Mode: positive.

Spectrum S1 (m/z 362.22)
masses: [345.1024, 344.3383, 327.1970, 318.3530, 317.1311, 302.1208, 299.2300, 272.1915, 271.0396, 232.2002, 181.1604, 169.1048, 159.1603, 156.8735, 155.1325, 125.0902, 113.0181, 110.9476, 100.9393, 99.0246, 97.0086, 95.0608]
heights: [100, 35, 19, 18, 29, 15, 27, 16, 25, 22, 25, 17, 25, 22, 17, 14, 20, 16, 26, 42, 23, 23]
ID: Small ions: 159.1603 C7H19N4+, 95.0608 C5H7N2+. Formula: undetermined. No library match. Elutes at 0.2 min.

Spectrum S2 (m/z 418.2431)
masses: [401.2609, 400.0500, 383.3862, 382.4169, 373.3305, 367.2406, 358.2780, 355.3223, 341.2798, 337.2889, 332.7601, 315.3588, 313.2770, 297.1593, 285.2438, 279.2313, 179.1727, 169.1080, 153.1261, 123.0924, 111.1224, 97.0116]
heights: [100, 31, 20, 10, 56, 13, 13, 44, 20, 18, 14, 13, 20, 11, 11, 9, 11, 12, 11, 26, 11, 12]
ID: Small ions: 169.1080 C7H13N4O+, 123.0924 C7H11N2+. Formula: undetermined. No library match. Elutes at 0.6 min.

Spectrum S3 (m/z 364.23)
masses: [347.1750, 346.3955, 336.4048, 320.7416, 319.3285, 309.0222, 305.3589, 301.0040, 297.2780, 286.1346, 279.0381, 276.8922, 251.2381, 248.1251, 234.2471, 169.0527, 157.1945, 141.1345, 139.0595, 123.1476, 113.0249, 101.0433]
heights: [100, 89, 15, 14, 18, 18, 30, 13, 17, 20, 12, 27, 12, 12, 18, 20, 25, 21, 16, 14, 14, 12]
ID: Small ions: 157.1945 C11H25+. Formula: undetermined. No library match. Elutes at 1.1 min.

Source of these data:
Sample origin: Homo sapiens
MS platform: LTQ Orbitrap Velos
Run details: extract: MPLEx chloroform phase (lipids); time: 48 h; material: primary human microvascular endothelial cells; method: lipidomics, positive mode, HSS T3 column, LTQ Orbitrap Velos; treatment: icMERS-CoV infection
Project: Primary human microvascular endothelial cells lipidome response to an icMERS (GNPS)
Tags: omics, lipidomics, MERS-CoV
